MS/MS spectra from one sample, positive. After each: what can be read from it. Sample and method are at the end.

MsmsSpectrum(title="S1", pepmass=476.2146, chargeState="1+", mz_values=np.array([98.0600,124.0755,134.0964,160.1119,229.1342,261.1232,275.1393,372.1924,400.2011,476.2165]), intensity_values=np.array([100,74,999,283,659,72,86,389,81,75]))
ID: By mass alone: 160.1119 C11H14N+, 134.0964 C9H12N+, 124.0755 C7H10NO+, 98.0600 C5H8NO+. Formula: undetermined. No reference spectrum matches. Retention 4.7 min.

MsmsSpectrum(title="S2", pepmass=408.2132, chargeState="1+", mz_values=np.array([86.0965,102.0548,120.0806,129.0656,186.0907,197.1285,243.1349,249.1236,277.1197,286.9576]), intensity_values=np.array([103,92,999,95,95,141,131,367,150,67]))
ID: Likely formula C20H29N3O6 ([M+H]+, ion C20H30N3O6+). Likely class: Polypeptides. Retention 4.4 min.
Peaks:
- 86.0965 = C5H12N+
- 102.0548 = C4H8NO2+
- 120.0806 = C8H10N+
- 129.0656 = C5H9N2O2+
- 186.0907 = C12H12NO+
- 197.1285 = C10H17N2O2+
- 249.1236 = C13H17N2O3+
- 277.1197 = C17H15N3O+•
Chance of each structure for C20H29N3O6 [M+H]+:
- Phe-Glu-Leu, CC(C)CC(NC(=O)C(CCC(=O)O)NC(=O)C(N)Cc1ccccc1)C(=O)O: 0.30
- Phe-Glu-Ile, CCC(C)C(NC(=O)C(CCC(=O)O)NC(=O)C(N)Cc1ccccc1)C(=O)O: 0.14
- something else: 0.56

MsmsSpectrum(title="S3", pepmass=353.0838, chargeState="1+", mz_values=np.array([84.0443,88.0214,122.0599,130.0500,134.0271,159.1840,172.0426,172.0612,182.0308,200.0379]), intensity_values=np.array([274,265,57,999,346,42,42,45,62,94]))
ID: Tentative composition C12H21N2O6S2+. Retention 4.2 min.
Peaks:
- 84.0443 = C4H6NO+
- 88.0214 = C3H6NS+
- 122.0599 = C7H8NO+
- 130.0500 = C5H8NO3+
- 134.0271 = C4H8NO2S+
- 172.0426 = C7H10NO2S+
- 172.0612 = C7H10NO4+
- 182.0308 = C5H12NO2S2+
- 200.0379 = C8H10NO3S+
Chance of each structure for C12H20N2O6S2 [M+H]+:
- CSCSCC(NC(=O)CCC(NC(C)=O)C(=O)O)C(=O)O (in silico): 0.10
- something else: 0.90

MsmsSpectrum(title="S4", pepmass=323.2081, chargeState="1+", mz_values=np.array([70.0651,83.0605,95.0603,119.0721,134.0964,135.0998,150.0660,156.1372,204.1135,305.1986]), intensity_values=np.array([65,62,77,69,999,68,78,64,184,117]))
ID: Formula candidates: C16H27N4O3+ 0.79. Top candidate: [M+H]+ of C16H26N4O3. If C16H27N4O3+: main product ions: 204.1135 C11H14N3O+, 150.0660 C7H8N3O+, 134.0964 C9H12N+, 95.0603 C5H7N2+, 83.0605 C4H7N2+, 70.0651 C4H8N+. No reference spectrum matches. Retention 3.7 min.

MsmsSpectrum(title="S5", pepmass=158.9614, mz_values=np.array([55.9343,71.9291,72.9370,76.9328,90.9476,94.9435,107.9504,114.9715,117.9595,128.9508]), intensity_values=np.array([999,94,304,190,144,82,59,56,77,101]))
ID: Reads as inorganic or metal-containing ion. Retention 4.6 min.

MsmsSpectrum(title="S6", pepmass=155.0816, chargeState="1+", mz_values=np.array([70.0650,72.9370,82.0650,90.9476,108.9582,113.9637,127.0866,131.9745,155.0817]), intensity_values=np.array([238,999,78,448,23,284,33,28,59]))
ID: Tentative composition C7H11N2O2+. Some main peaks are unassigned, so the spectrum may be mixed. Retention 3.6 min.

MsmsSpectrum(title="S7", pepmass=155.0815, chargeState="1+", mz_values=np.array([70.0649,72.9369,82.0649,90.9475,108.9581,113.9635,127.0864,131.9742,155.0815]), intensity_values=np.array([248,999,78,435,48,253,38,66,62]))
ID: Tentative composition C7H11N2O2+. Some main peaks are unassigned, so the spectrum may be mixed. Retention 4.3 min.

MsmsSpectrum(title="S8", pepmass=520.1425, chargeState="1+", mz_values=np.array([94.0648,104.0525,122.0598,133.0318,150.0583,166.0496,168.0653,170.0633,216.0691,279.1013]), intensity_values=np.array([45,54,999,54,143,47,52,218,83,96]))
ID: Tentative composition C20H30N3O9S2+. Retention 4.1 min.
Peaks:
- 94.0648 = C6H8N+
- 104.0525 = C4H10NS+
- 122.0598 = C7H8NO+
- 133.0318 = C5H9O2S+
- 150.0583 = C5H12NO2S+
- 166.0496 = C8H8NO3+
- 168.0653 = C8H10NO3+
- 170.0633 = C8H12NOS+
- 216.0691 = C9H14NO3S+

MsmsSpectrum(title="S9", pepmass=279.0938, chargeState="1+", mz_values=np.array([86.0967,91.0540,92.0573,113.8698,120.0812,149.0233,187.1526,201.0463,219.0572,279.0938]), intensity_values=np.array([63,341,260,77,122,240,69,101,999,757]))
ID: Losses from the precursor: C6H6 to 201.0463. By mass alone: 120.0812 C8H10N+, 91.0540 C7H7+, 86.0967 C5H12N+. Commonly read as 91.0540 (benzyl or tropylium), though other structures fit. Formula: undetermined. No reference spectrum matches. Retention 4.5 min.

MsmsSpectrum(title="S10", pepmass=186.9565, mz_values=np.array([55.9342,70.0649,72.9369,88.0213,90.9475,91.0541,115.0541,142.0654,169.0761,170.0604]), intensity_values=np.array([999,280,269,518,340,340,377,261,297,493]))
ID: Reads as inorganic or metal-containing ion. Retention 4.5 min.

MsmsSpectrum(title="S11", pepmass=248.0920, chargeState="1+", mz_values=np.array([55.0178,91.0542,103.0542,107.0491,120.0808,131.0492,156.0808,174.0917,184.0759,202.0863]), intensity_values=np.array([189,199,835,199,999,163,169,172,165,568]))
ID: Tentatively N-succinyl-phenylalanine, O=C(O)CCC(=O)NC(Cc1ccccc1)C(=O)O (C13H15NO5, [M+H-H2O]+). Retention 4.2 min.
Peaks:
- 55.0178 = C3H3O+
- 91.0542 = C7H7+
- 103.0542 = C8H7+
- 107.0491 = C7H7O+
- 120.0808 = C8H10N+
- 131.0492 = C9H7O+
- 156.0808 = C11H10N+ loss of C2H4O4
- 174.0917 = C11H12NO+ loss of C2H2O3
- 184.0759 = C12H10NO+ loss of CH2O2 + H2O
- 202.0863 = C12H12NO2+ loss of CH2O2
Chance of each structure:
- N-succinyl-phenylalanine, O=C(O)CCC(=O)NC(Cc1ccccc1)C(=O)O as [M+H-H2O]+: 0.53
- 2-(2,5-dioxopyrrolidin-1-yl)-3-phenylpropanoic acid, O=C(O)C(Cc1ccccc1)N1C(=O)CCC1=O as [M+H]+: 0.10
- something else: 0.37

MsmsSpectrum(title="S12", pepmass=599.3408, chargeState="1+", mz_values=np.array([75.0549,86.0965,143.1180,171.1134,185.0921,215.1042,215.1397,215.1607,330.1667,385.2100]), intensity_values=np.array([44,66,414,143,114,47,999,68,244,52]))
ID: By mass alone: 143.1180 C7H15N2O+, 86.0965 C5H12N+. Formula candidates: C27H47N6O9+ 0.09. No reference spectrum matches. Retention 4.0 min.

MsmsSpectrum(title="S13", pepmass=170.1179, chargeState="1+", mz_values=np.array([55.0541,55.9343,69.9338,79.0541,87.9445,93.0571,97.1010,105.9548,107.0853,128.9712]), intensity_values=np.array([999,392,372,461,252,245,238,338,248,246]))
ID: Likely formula C9H15NO2 ([M+H]+, ion C9H16NO2+). Retention 3.8 min.
Peaks:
- 55.0541 = C4H7+
- 79.0541 = C6H7+ loss of C3H9NO2
- 93.0571 = C6H7N+•
- 97.1010 = C7H13+ loss of C2H3NO2
- 107.0853 = C8H11+ loss of CH5NO2

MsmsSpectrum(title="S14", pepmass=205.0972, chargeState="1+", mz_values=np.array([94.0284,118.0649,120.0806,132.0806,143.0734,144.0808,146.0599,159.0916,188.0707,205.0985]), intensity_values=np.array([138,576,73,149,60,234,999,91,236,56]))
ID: Likely formula C11H12N2O2 ([M+H]+, ion C11H13N2O2+). Likely class: Indoles and derivatives. Retention 4.5 min.
Peaks:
- 94.0284 = C5H4NO+
- 118.0649 = C8H8N+ loss of C3H5NO2
- 120.0806 = C8H10N+ loss of C3H3NO2
- 132.0806 = C9H10N+ loss of C2H3NO2
- 144.0808 = C10H10N+ loss of CH3NO2
- 146.0599 = C9H8NO+ loss of C2H5NO
- 159.0916 = C10H11N2+ loss of CH2O2
- 188.0707 = C11H10NO2+ loss of NH3
- 205.0985 = C11H13N2O2+ (precursor)
Chance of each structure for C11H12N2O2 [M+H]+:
- Tryptophan, NC(Cc1c[nH]c2ccccc12)C(=O)O: 0.30
- something else: 0.70

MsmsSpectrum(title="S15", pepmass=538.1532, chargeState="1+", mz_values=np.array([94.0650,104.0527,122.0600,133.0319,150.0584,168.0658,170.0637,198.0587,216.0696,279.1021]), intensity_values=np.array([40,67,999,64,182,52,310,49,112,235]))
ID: Formula candidates: C28H28NO8S+ 0.58. Top candidate: [M+H]+ of C28H27NO8S. If C28H28NO8S+: fragment formulas: 279.1021 C18H15O3+, 216.0696 C9H14NO3S+, 198.0587 C9H12NO2S+, 170.0637 C8H12NOS+, 168.0658 C8H10NO3+, 150.0584 C5H12NO2S+, 133.0319 C5H9O2S+, 122.0600 C7H8NO+, 104.0527 C4H10NS+, 94.0650 C6H8N+. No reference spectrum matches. Retention 4.1 min.

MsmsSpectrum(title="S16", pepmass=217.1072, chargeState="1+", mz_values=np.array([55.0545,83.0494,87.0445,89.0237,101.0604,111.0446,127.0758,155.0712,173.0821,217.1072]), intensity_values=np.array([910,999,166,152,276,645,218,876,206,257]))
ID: Likely formula C10H16O5 ([M+H]+, ion C10H17O5+). Retention 4.5 min.
Peaks:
- 55.0545 = C4H7+
- 83.0494 = C5H7O+
- 87.0445 = C4H7O2+
- 89.0237 = C3H5O3+
- 101.0604 = C5H9O2+
- 111.0446 = C6H7O2+
- 127.0758 = C7H11O2+ loss of C3H6O3
- 217.1072 = C10H17O5+ (precursor)
Chance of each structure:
- Lactone G (AA-DEG), O=C1CCCCC(=O)OCCOCCO1 as [M+H]+: 0.30
- bis(2-hydroxyethyl) hexanedioate, O=C(CCCCC(=O)OCCO)OCCO as [M+H-H2O]+: 0.14
- something else: 0.56

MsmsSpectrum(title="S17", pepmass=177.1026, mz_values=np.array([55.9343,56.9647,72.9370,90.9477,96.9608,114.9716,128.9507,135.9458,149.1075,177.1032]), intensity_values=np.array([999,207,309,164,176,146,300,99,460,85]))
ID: The ion is C10H13N2O+. This ion alone may not settle the call. Some main peaks are unassigned, so the spectrum may be mixed. Retention 3.6 min.

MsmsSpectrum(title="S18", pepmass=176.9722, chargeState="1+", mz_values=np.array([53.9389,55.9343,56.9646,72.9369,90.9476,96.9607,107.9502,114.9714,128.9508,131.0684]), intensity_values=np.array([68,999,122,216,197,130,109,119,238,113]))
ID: Reads as inorganic or metal-containing ion. Retention 4.3 min.

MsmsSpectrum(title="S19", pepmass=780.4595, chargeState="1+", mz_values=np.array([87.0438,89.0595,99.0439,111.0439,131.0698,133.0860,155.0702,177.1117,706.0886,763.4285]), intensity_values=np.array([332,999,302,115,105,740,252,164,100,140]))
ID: By mass alone: 155.0702 C8H11O3+, 133.0860 C6H13O3+, 131.0698 C6H11O3+, 111.0439 C6H7O2+, 99.0439 C5H7O2+, 89.0595 C4H9O2+, 87.0438 C4H7O2+. Commonly read as 133.0860 (polyethylene glycol unit), 89.0595 (polyethylene glycol unit), though other structures fit. Formula: undetermined. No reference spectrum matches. Retention 4.6 min.

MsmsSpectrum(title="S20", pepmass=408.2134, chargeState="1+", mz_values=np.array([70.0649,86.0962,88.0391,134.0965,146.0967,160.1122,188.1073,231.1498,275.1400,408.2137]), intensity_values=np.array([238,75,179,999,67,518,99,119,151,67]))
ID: Likely formula C20H29N3O6 ([M+H]+, ion C20H30N3O6+). Likely class: Carboxylic acids and derivatives. A better scan would help confirm this. Retention 3.8 min.
Peaks:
- 70.0649 = C4H8N+
- 86.0962 = C5H12N+
- 88.0391 = C3H6NO2+
- 134.0965 = C9H12N+
- 146.0967 = C10H12N+
- 160.1122 = C11H14N+
- 188.1073 = C12H14NO+
- 231.1498 = C14H19N2O+
- 408.2137 = C20H30N3O6+ (precursor)
Chance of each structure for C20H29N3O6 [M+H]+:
- CC(C)CC(NC(=O)CCC(NC(=O)C(N)Cc1ccccc1)C(=O)O)C(=O)O (in silico): 0.13
- something else: 0.87

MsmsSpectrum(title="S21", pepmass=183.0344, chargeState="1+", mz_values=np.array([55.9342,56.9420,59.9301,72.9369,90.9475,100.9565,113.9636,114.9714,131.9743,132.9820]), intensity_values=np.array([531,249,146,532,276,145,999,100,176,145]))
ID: Reads as inorganic or metal-containing ion. Retention 3.7 min.

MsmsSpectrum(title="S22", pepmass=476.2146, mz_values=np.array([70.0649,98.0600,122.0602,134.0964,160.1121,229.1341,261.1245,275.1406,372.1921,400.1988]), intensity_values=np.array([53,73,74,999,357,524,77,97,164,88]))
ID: By mass alone: 160.1121 C11H14N+, 134.0964 C9H12N+, 122.0602 C7H8NO+, 98.0600 C5H8NO+, 70.0649 C4H8N+. Formula: undetermined. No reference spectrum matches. Retention 4.2 min.

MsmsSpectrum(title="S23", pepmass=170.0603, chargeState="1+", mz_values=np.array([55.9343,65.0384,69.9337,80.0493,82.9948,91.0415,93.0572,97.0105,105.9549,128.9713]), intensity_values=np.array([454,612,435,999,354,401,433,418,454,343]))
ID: Tentative composition C11H8NO+. May be an in-source fragment. Retention 4.5 min.

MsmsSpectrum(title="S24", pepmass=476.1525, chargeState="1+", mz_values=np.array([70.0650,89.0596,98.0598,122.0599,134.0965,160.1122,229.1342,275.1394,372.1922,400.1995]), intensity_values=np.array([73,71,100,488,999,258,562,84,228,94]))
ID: By mass alone: 160.1122 C11H14N+, 134.0965 C9H12N+, 122.0599 C7H8NO+, 98.0598 C5H8NO+, 89.0596 C4H9O2+, 70.0650 C4H8N+. Formula: undetermined. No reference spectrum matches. Retention 4.2 min.

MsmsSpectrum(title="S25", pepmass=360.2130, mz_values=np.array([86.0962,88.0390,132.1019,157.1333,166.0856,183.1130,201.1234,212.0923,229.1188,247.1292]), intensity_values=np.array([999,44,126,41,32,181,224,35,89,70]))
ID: Tentatively Leu-Asp-Ile, CCC(C)C(NC(=O)C(CC(=O)O)NC(=O)C(N)CC(C)C)C(=O)O or a related isomer (C16H29N3O6, [M+H]+). Retention 3.9 min.
Peaks:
- 86.0962 = C5H12N+
- 88.0390 = C3H6NO2+
- 132.1019 = C6H14NO2+
- 157.1333 = C8H17N2O+
- 183.1130 = C9H15N2O2+
- 201.1234 = C9H17N2O3+
- 229.1188 = C10H17N2O4+
- 247.1292 = C10H19N2O5+
Chance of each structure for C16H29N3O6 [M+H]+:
- Ile-Asp-Ile, CCC(C)C(N)C(=O)NC(CC(=O)O)C(=O)NC(C(=O)O)C(C)CC: 0.13
- Leu-Asp-Ile, CCC(C)C(NC(=O)C(CC(=O)O)NC(=O)C(N)CC(C)C)C(=O)O: 0.08
- Ile-Asp-Leu, CCC(C)C(N)C(=O)NC(CC(=O)O)C(=O)NC(CC(C)C)C(=O)O: 0.06
- Leu-Asp-Leu, CC(C)CC(N)C(=O)NC(CC(=O)O)C(=O)NC(CC(C)C)C(=O)O: 0.06
- something else: 0.67

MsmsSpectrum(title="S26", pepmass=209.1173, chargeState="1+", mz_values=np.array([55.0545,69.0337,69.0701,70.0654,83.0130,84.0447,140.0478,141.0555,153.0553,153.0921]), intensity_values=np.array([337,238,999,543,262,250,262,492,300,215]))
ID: Losses from the precursor: C4H8 to 153.0553, C5H8 to 141.0555. By mass alone: 83.0130 C4H3O2+, 70.0654 C4H8N+, 69.0701 C5H9+, 69.0337 C4H5O+, 55.0545 C4H7+. Commonly read as 70.0654 (proline immonium), though other structures fit. Formula: undetermined. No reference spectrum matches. Retention 4.4 min.

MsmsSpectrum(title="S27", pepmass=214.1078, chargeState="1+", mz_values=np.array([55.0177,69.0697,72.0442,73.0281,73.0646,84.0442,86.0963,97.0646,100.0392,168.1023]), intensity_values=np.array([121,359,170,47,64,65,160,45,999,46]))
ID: Tentatively 2-(3-carboxypropanoylamino)-3-methylpentanoic acid, CCC(C)C(NC(=O)CCC(=O)O)C(=O)O or a related isomer (C10H17NO5, [M+H-H2O]+). Likely class: Carboxylic acids and derivatives. Retention 3.9 min.
Peaks:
- 55.0177 = C3H3O+
- 69.0697 = C5H9+
- 72.0442 = C3H6NO+
- 73.0281 = C3H5O2+
- 73.0646 = C4H9O+
- 84.0442 = C4H6NO+
- 86.0963 = C5H12N+
- 97.0646 = C6H9O+
- 100.0392 = C4H6NO2+
- 168.1023 = C9H14NO2+ loss of CH2O2
Chance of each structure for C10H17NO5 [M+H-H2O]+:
- 2-(3-carboxypropanoylamino)-3-methylpentanoic acid, CCC(C)C(NC(=O)CCC(=O)O)C(=O)O: 0.64
- N-succinyl-leucine, CC(C)CC(NC(=O)CCC(=O)O)C(=O)O: 0.06
- something else: 0.30

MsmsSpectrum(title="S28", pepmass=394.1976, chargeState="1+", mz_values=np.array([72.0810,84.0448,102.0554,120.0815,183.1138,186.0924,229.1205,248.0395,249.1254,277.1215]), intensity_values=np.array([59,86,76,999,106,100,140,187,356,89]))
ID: Tentatively Glu-Phe-Val, CC(C)C(NC(=O)C(Cc1ccccc1)NC(=O)C(N)CCC(=O)O)C(=O)O or a related isomer (C19H27N3O6, [M+H]+). Retention 3.8 min.
Peaks:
- 72.0810 = C4H10N+
- 84.0448 = C4H6NO+
- 102.0554 = C4H8NO2+
- 120.0815 = C8H10N+
- 229.1205 = C13H15N3O+•
- 249.1254 = C16H15N3+•
Chance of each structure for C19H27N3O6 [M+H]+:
- Phe-Glu-Val, CC(C)C(NC(=O)C(CCC(=O)O)NC(=O)C(N)Cc1ccccc1)C(=O)O: 0.24
- Glu-Phe-Val, CC(C)C(NC(=O)C(Cc1ccccc1)NC(=O)C(N)CCC(=O)O)C(=O)O: 0.08
- something else: 0.68

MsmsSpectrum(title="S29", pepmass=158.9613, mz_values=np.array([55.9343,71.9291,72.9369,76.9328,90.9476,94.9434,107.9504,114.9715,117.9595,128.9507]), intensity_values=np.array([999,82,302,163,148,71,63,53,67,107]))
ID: Reads as inorganic or metal-containing ion. Retention 4.1 min.

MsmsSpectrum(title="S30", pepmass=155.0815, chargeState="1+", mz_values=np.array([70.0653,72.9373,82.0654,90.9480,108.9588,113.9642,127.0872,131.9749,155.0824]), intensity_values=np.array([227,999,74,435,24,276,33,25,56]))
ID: Tentative composition C7H11N2O2+. Some main peaks are unassigned, so the spectrum may be mixed. Retention 4.7 min.

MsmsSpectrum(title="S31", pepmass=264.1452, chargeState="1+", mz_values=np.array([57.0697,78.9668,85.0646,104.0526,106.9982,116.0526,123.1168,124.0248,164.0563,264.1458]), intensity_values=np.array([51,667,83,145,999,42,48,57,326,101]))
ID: By mass alone: 164.0563 C6H6N5O+, 85.0646 C5H9O+, 57.0697 C4H9+. Formula candidates: C12H26NOS2+ 0.43. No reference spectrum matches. Retention 3.8 min.

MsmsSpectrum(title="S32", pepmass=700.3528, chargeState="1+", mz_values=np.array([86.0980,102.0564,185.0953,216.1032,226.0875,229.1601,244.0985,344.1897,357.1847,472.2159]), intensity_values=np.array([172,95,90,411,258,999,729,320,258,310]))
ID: Formula: undetermined. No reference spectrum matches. Retention 4.1 min.

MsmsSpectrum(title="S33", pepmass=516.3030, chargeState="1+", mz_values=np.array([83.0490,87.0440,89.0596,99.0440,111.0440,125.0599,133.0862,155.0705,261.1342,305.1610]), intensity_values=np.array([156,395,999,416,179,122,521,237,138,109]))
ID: Tentative composition C22H46NO12+. Retention 3.6 min.
Peaks:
- 83.0490 = C5H7O+
- 87.0440 = C4H7O2+
- 89.0596 = C4H9O2+
- 99.0440 = C5H7O2+
- 111.0440 = C6H7O2+
- 125.0599 = C7H9O2+
- 133.0862 = C6H13O3+
- 155.0705 = C8H11O3+
Chance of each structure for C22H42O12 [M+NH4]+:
- OCCOCCOCCOCCOC1COC2C(OCCOCCOCCOCCO)COC12: 0.28
- O=C(CCCCC(=O)OCCOCCOCCOCCO)OCCOCCOCCOCCO: 0.06
- OCCOCCOCCOCCOCCOC1COC2C(OCCOCCOCCO)COC12 (in silico): 0.03
- something else: 0.63

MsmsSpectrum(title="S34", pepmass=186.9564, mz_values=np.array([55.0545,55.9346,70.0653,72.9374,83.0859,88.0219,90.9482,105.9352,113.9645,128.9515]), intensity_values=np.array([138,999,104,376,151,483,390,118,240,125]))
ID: Reads as inorganic or metal-containing ion. Retention 3.8 min.

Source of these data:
Species: Amycolatopsis japonicum
Instrument: Orbitrap ID-X
Preparation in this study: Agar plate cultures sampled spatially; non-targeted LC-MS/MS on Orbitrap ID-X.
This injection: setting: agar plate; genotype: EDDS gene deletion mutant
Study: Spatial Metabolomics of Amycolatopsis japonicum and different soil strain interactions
